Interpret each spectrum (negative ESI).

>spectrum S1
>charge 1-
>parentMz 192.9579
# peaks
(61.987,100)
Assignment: Reads as inorganic or metal-containing ion. Retention time: 1.3 min. Energy setting: 60.

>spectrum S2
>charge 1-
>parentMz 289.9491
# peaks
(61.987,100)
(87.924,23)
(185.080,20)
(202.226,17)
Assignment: Reads as inorganic or metal-containing ion. The spectrum may be mixed. Retention time: 1.4 min. Energy setting: 60.

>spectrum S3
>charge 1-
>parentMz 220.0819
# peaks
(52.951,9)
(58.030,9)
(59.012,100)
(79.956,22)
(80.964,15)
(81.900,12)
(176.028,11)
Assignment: Tentative composition C8H14NO6-. Retention time: 1.7 min. Energy setting: 60.

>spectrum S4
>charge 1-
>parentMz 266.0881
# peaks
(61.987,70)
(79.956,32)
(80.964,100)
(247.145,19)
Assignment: Tentative composition C9H16NO8-. Much of the strong signal is not assigned to this ion. Retention time: 1.7 min. Energy setting: 60.

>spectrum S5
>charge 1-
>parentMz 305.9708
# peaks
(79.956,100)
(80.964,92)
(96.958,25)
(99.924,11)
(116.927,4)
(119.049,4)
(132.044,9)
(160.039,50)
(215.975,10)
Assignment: Reads as inorganic or metal-containing ion. Retention time: 3.3 min. Energy setting: 60.

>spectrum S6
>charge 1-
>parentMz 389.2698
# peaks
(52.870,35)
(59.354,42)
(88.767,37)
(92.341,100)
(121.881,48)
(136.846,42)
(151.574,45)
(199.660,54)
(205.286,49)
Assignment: Tentative composition C24H37O4-. This scan alone may not settle the call. Much of the strong signal is not assigned to this ion. Retention time: 5.2 min. Energy setting: 60.

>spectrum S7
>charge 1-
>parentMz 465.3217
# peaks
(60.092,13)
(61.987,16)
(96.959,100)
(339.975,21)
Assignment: Tentative composition C27H45O6-. Much of the strong signal is not assigned to this ion. Retention time: 6.4 min. Energy setting: 60.

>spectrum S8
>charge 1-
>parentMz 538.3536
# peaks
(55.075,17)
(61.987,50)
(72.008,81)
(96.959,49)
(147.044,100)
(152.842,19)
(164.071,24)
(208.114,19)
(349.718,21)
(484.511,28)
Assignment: Tentative composition C33H48NO5-. Much of the strong signal is not assigned to this ion. Retention time: 7.5 min. Energy setting: 60.

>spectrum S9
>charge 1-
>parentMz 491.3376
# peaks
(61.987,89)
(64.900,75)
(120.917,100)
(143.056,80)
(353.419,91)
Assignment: Tentative composition C29H47O6-. Much of the strong signal is not assigned to this ion. Retention time: 7.7 min. Energy setting: 60.

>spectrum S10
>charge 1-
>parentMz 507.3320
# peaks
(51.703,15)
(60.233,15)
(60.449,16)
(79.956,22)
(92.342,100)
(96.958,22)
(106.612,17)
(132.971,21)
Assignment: Tentative composition C29H47O7-. Another ion of the same compound would help confirm this. Much of the strong signal is not assigned to this ion. Retention time: 7.9 min. Energy setting: 60.

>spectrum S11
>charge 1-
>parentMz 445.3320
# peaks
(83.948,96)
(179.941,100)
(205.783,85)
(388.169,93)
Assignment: Tentative composition C28H45O4-. Much of the strong signal is not assigned to this ion. Retention time: 8.2 min. Energy setting: 60.

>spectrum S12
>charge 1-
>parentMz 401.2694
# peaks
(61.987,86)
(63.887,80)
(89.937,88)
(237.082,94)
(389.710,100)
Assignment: Tentative composition C25H37O4-. Much of the strong signal is not assigned to this ion. Retention time: 8.6 min. Energy setting: 60.

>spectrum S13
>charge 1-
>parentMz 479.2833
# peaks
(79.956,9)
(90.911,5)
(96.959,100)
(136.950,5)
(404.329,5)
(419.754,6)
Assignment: Tentative composition C27H43O5S-. Another ion of the same compound would help confirm this. Retention time: 11.5 min. Energy setting: 60.

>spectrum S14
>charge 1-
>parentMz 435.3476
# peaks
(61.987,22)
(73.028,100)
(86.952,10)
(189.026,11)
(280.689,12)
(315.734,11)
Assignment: Tentative composition C27H47O4-. Much of the strong signal is not assigned to this ion. Retention time: 11.6 min. Energy setting: 60.

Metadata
Sample origin: Rattus norvegicus
Acquired on: Thermo Q Exactive Orbitrap
Preparation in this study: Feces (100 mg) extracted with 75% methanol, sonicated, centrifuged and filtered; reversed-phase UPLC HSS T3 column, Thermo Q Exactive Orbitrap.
Treatment: Rhododendron molle extract
Material: feces
Time: 2 weeks
Dose: 0.315 g/kg body weight
Health: CCl4-induced liver fibrosis
Dataset: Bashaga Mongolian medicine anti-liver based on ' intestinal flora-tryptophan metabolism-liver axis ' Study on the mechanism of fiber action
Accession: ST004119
